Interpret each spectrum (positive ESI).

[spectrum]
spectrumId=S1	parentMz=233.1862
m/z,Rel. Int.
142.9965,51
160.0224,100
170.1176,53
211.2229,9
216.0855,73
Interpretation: Tentative composition C11H25N2O3+. Much of the strong signal is not assigned to this ion. The spectrum may be mixed. Eluted at 728 s. Collision energy 30.

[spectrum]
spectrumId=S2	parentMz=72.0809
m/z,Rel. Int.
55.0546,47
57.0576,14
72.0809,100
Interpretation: Composition C4H10N+; not identified further. Possibly formed in the source. Eluted at 714 s. Collision energy 30.
Fragment ions: 55.0546: C4H7+ (loss of NH3) | 72.0809: C4H10N+ (precursor)

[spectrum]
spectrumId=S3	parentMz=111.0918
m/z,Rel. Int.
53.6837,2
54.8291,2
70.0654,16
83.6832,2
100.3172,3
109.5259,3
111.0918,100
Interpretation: Composition C6H11N2+; not identified further. Possibly formed in the source. Eluted at 710 s. Collision energy 30.
Fragment ions: 70.0654: C4H8N+ (loss of C2H3N) | 111.0918: C6H11N2+ (precursor)

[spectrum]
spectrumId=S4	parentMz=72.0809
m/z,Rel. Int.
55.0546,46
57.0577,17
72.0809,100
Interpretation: Composition C4H10N+; not identified further. Possibly formed in the source. Eluted at 729 s. Collision energy 30.
Fragment ions: 55.0546: C4H7+ (loss of NH3) | 72.0809: C4H10N+ (precursor)

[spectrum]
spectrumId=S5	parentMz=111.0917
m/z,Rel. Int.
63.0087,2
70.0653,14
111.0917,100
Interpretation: Composition C6H11N2+; not identified further. A better scan would help confirm this. Eluted at 736 s. Collision energy 30.
Fragment ions: 70.0653: C4H8N+ (loss of C2H3N) | 111.0917: C6H11N2+ (precursor)

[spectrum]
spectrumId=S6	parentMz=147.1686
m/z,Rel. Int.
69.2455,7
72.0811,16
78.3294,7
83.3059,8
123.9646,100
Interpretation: Composition C7H20N3+; not identified further. What was isolated is the M+1 isotope of that ion. The spectrum may be mixed. Eluted at 715 s. Collision energy 30.

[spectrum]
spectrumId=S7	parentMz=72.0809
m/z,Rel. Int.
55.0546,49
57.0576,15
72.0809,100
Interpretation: Tentative composition C4H10N+. Possibly formed in the source. Eluted at 711 s. Collision energy 30.
Fragment ions: 55.0546: C4H7+ (loss of NH3) | 72.0809: C4H10N+ (precursor)

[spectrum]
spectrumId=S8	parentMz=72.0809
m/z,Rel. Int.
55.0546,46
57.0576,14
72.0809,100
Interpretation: Composition C4H10N+; not identified further. Possibly formed in the source. Eluted at 736 s. Collision energy 30.
Fragment ions: 55.0546: C4H7+ (loss of NH3) | 72.0809: C4H10N+ (precursor)

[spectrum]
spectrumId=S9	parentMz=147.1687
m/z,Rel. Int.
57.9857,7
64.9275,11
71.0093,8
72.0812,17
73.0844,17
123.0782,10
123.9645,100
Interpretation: Composition C7H20N3+; not identified further. What was isolated is the M+1 isotope of that ion. The spectrum may be mixed. Eluted at 733 s. Collision energy 30.

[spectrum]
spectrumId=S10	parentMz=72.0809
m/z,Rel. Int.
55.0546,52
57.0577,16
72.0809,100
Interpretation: Composition C4H10N+; not identified further. Possibly formed in the source. Eluted at 718 s. Collision energy 30.
Fragment ions: 55.0546: C4H7+ (loss of NH3) | 72.0809: C4H10N+ (precursor)

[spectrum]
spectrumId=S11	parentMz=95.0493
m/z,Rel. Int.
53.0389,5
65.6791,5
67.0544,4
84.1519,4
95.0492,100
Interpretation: C6H7O+; most likely C6H6O as [M+H]+. No structure assigned. Eluted at 729 s. Collision energy 30.
Ranked candidates for C6H6O [M+H]+: Phenol, Oc1ccccc1, p=41% | bicyclo[2.2.0]hex-5-en-2-one, O=C1CC2C=CC12, p=4% | not listed, p=55%
Fragment ions: 53.0389: C4H5+ (loss of C2H2O) | 67.0544: C5H7+ (loss of CO) | 95.0492: C6H7O+ (precursor)

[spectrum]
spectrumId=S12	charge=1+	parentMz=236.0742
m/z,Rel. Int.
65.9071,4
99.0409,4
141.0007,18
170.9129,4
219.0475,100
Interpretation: Tentative composition C12H14NO2S+. Eluted at 734 s. Collision energy 30.
Fragment ions: 141.0007: C6H5O2S+ (loss of C6H9N) | 219.0475: C12H11O2S+ (loss of NH3)

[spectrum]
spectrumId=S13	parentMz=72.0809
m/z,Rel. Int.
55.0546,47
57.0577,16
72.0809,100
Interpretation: Composition C4H10N+; not identified further. Possibly formed in the source. Eluted at 721 s. Collision energy 30.
Fragment ions: 55.0546: C4H7+ (loss of NH3) | 72.0809: C4H10N+ (precursor)

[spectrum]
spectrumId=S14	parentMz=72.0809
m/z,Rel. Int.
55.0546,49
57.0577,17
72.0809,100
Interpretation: Composition C4H10N+; not identified further. Possibly formed in the source. Eluted at 725 s. Collision energy 30.
Fragment ions: 55.0546: C4H7+ (loss of NH3) | 72.0809: C4H10N+ (precursor)

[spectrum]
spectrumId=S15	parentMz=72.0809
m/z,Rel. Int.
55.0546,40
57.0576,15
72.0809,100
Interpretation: Composition C4H10N+; not identified further. Possibly formed in the source. Eluted at 732 s. Collision energy 30.
Fragment ions: 55.0546: C4H7+ (loss of NH3) | 72.0809: C4H10N+ (precursor)

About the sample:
Source: Arabidopsis thaliana
Acquired on: Thermo Q Exactive HF hybrid Orbitrap
This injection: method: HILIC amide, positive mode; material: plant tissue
Title: Arabidopsis Nit1 knockout metabolomics
